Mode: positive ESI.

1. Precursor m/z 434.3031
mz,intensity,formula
57.071,2,C4H9+
71.086,2,C5H11+
72.082,6,C4H10N+
80.949,1,
81.071,4,C6H9+
83.086,1,C6H11+
85.102,2,C6H13+
89.060,2,
95.086,6,C7H11+
97.102,2,C7H13+
98.106,3,
98.111,1,
98.984,4,
109.101,4,C8H13+
119.086,2,C9H11+
121.101,1,C9H13+
123.117,1,C9H15+
133.086,1,
191.063,1,
194.982,2,
313.272,1,
324.327,2,
388.277,2,
388.317,12,
388.358,5,
434.304,100,precursor
ID: Ion C27H41NNaO2+, likely [M+Na]+ of C27H41NO2; structure open. Another ion of the same compound would help confirm this. It comes off at 5.7 min.

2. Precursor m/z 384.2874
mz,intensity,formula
57.071,9,C4H9+
69.071,12,C5H9+
71.086,13,C5H11+
81.071,14,C6H9+
83.086,26,C6H11+
85.102,9,C6H13+
95.086,22,C7H11+
97.066,8,C6H9O+
97.102,34,C7H13+
100.076,11,C5H10NO+
107.086,9,C8H11+
109.102,19,C8H13+
111.081,8,C7H11O+
111.117,22,C8H15+
114.092,13,C6H12NO+
121.102,12,C9H13+
123.117,10,C9H15+
125.133,8,C9H17+
128.107,8,C7H14NO+
135.117,15,C10H15+
149.133,11,C11H17+
213.074,8,
303.306,17,C22H39+
308.900,11,
321.314,11,
324.325,11,
338.342,21,
384.287,100,precursor
ID: A weak lead: FA 19:3;O amide of pyrrolidine, C23H39NO2, [M+Na]+. Another ion of the same compound would help confirm this. It comes off at 5.7 min.

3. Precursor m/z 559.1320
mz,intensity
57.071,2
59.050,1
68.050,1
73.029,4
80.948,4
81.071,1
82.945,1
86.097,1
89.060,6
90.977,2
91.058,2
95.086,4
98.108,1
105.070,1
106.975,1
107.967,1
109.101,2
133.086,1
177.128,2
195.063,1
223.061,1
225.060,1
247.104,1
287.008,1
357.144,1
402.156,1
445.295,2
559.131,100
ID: Fragments with one fitting formula: 109.101 C8H13+, 105.070 C8H9+, 95.086 C7H11+, 89.060 C4H9O2+, 86.097 C5H12N+, 73.029 C3H5O2+, 68.050 C4H6N+, 57.071 C4H9+. Formula: undetermined. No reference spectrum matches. It comes off at 5.7 min.

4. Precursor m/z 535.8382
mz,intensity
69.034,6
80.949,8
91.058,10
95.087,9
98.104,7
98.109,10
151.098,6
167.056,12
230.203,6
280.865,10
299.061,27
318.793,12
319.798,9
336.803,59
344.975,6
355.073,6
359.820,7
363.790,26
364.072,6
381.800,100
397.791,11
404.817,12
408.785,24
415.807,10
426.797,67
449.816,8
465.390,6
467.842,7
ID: Reads as inorganic or metal-containing ion. It comes off at 5.7 min.

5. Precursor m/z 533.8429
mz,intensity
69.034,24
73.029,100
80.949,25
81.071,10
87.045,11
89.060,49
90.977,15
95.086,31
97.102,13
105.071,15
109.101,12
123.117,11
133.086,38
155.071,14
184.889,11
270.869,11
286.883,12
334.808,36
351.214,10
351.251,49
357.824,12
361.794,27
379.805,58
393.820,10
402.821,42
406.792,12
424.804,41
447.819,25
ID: Reads as inorganic or metal-containing ion. It comes off at 5.8 min.

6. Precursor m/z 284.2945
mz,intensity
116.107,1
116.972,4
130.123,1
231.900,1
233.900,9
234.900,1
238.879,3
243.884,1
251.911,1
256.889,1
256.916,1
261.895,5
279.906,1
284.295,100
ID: The ion is C18H38NO+. May be an in-source fragment. It comes off at 5.8 min.

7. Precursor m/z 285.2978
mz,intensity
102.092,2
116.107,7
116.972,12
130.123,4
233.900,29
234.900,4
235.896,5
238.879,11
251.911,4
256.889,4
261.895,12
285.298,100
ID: Formula: undetermined. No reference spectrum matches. It comes off at 5.8 min.

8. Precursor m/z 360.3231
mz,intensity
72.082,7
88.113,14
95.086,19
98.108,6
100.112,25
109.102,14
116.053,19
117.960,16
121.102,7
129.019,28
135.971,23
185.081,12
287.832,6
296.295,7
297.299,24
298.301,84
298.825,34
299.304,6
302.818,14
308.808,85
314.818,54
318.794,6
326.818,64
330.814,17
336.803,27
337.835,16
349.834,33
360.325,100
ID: The ion is C22H43NNaO+. Another ion of the same compound would help confirm this. Some main peaks are unassigned, so the spectrum may be mixed. It comes off at 5.8 min.

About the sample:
Organism or sample type: Mus musculus
MS platform: Q Exactive Plus
Sample: strain: Neuro-2a; treatment: acetamiprid; material: cells
Data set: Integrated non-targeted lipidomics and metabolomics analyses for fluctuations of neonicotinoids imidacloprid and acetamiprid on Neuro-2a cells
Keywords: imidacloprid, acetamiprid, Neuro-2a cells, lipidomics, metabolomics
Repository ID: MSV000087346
